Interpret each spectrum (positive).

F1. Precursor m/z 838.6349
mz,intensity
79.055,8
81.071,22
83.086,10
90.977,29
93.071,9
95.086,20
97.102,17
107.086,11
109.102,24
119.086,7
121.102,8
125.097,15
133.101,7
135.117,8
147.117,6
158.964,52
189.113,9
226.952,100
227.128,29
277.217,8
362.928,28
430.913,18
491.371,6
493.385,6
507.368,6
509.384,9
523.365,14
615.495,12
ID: Low-mass fragments fit 147.117 C11H15+, 135.117 C10H15+, 133.101 C10H13+, 125.097 C8H13O+, 121.102 C9H13+, 119.086 C9H11+, 109.102 C8H13+, 107.086 C8H11+, 97.102 C7H13+, 95.086 C7H11+, 93.071 C7H9+, 83.086 C6H11+, 81.071 C6H9+, 79.055 C6H7+. No confident formula. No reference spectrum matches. tR 11.6 min.

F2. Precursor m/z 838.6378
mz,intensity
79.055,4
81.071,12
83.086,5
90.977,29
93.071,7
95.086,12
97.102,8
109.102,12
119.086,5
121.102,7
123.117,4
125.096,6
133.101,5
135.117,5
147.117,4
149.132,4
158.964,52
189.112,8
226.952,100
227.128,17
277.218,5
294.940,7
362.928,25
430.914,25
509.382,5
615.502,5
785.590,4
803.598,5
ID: Low-mass fragments fit 135.117 C10H15+, 125.096 C8H13O+, 121.102 C9H13+, 119.086 C9H11+, 109.102 C8H13+, 97.102 C7H13+, 95.086 C7H11+, 93.071 C7H9+, 83.086 C6H11+, 81.071 C6H9+. No confident formula. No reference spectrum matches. tR 11.7 min.

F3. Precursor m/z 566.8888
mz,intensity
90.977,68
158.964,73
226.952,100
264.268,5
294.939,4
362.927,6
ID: Likely inorganic or metal-containing ion. Estimated probability 0.80. tR 11.7 min.

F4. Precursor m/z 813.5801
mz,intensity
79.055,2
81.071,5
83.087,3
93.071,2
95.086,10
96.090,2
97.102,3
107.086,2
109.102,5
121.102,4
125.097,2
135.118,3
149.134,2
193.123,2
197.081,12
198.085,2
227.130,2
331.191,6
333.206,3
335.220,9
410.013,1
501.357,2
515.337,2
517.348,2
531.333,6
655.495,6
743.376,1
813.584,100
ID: Low-mass fragments fit 125.097 C8H13O+, 107.086 C8H11+, 95.086 C7H11+, 93.071 C7H9+. No confident formula. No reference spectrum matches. tR 11.8 min.

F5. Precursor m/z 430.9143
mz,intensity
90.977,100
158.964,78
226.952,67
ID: Likely salt cluster ion: C6H6O12Na7+. Estimated probability 0.84. tR 11.9 min.

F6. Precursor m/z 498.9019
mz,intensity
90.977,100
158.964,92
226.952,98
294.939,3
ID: Likely salt cluster ion: C7H3O10F6Na6+. Estimated probability 0.96. tR 11.9 min.

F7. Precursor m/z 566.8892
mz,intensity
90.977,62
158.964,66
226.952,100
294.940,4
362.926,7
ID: Likely inorganic or metal-containing ion. Estimated probability 0.80. tR 11.9 min.

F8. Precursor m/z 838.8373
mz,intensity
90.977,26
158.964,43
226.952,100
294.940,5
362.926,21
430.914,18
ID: Likely salt cluster ion: C12H8O20F6Na11+. A better scan would help confirm this. Estimated probability 0.87. tR 11.9 min.

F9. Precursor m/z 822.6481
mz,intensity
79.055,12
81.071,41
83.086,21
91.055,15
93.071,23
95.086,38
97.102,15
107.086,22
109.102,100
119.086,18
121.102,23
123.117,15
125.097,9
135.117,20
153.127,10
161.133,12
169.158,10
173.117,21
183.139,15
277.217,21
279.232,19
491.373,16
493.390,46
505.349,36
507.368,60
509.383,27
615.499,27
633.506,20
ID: Low-mass fragments fit 161.133 C12H17+, 135.117 C10H15+, 125.097 C8H13O+, 123.117 C9H15+, 121.102 C9H13+, 119.086 C9H11+, 109.102 C8H13+, 107.086 C8H11+, 97.102 C7H13+, 95.086 C7H11+, 93.071 C7H9+, 91.055 C7H7+, 83.086 C6H11+, 81.071 C6H9+, 79.055 C6H7+. Often a marker: 91.055 (benzyl or tropylium); isomers are possible. No confident formula. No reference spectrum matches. tR 12.0 min.

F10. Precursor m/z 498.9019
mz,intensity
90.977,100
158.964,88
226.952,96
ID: Likely salt cluster ion: C7H3O10F6Na6+. Estimated probability 0.96. tR 12.0 min.

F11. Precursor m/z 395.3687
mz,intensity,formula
81.071,45,C6H9+
83.086,11,C6H11+
85.102,10,C6H13+
90.977,9,
95.086,26,C7H11+
97.102,17,C7H13+
105.071,18,C8H9+
107.086,15,C8H11+
109.102,15,C8H13+
111.117,10,C8H15+
117.071,9,C9H9+
119.086,12,C9H11+
121.102,9,C9H13+
123.117,11,C9H15+
131.086,13,C10H11+
133.101,36,C10H13+
135.117,9,C10H15+
145.101,53,C11H13+
147.117,33,C11H15+
149.133,8,C11H17+
157.102,13,C12H13+
159.117,50,C12H15+
161.133,9,C12H17+
173.133,16,C13H17+
199.148,9,C15H19+
213.165,11,C16H21+
241.195,9,C18H25+
395.368,100,C29H47+ precursor
ID: Ion formula probably C29H47+. Class: Steroids and steroid derivatives. Estimated probability 0.88. tR 12.0 min.
Possible structures (probability): Ikshusterol, CCC(CCC(C)C1CCC2C3C(O)C=C4CC(O)CCC4(C)C3CCC12C)C(C)C as [M+H-2H2O]+ 0.19; Stigmast-4-ene-3,6-diol, CCC(CCC(C)C1CCC2C3CC(O)C4=CC(O)CCC4(C)C3CCC12C)C(C)C as [M+H-2H2O]+ 0.04; CCC(CCC(C)C1CCC2C3C=CC4=CC=CCC4(C)C3CCC12C)C(C)C as [M+H]+ 0.04; not listed 0.73

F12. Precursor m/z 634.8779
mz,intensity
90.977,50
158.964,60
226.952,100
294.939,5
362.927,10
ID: Likely inorganic or metal-containing ion. Estimated probability 0.80. tR 12.0 min.

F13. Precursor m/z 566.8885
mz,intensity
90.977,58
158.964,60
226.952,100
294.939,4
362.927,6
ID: Likely inorganic or metal-containing ion. Estimated probability 0.80. tR 12.0 min.

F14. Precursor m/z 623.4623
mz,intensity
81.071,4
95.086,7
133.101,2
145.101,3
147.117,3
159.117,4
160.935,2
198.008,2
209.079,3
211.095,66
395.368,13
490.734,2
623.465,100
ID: Low-mass fragments fit 159.117 C12H15+, 145.101 C11H13+, 95.086 C7H11+, 81.071 C6H9+. No confident formula. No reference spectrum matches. tR 12.0 min.

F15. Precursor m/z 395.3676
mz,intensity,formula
81.071,27,C6H9+
83.086,8,C6H11+
85.102,8,C6H13+
90.977,11,
93.071,12,C7H9+
95.086,20,C7H11+
97.102,12,C7H13+
105.070,12,C8H9+
107.086,15,C8H11+
109.102,12,C8H13+
111.117,11,C8H15+
121.101,10,C9H13+
123.117,10,C9H15+
131.086,10,C10H11+
133.102,26,C10H13+
135.117,7,C10H15+
145.101,43,C11H13+
147.117,25,C11H15+
149.133,6,C11H17+
157.101,7,C12H13+
158.965,6,
159.117,37,C12H15+
161.133,12,C12H17+
173.133,11,C13H17+
187.149,6,C14H19+
199.148,10,C15H19+
241.195,6,C18H25+
395.367,100,C29H47+ precursor
ID: Ion formula probably C29H47+. Class: Steroids and steroid derivatives. Estimated probability 0.88. tR 12.1 min.
Possible structures (probability): Ikshusterol, CCC(CCC(C)C1CCC2C3C(O)C=C4CC(O)CCC4(C)C3CCC12C)C(C)C as [M+H-2H2O]+ 0.19; Stigmast-4-ene-3,6-diol, CCC(CCC(C)C1CCC2C3CC(O)C4=CC(O)CCC4(C)C3CCC12C)C(C)C as [M+H-2H2O]+ 0.04; CCC(CCC(C)C1CCC2C3C=CC4=CC=CCC4(C)C3CCC12C)C(C)C as [M+H]+ 0.04; not listed 0.73

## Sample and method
Organism or sample type: Mus musculus
Acquired on: Q Exactive
Study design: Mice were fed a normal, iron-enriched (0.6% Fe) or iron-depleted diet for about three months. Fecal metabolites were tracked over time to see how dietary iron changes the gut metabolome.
Sample: material: feces; method: C18 reverse phase, positive ESI, Q Exactive; health: healthy; extract: methanol-water (4:1)
Study: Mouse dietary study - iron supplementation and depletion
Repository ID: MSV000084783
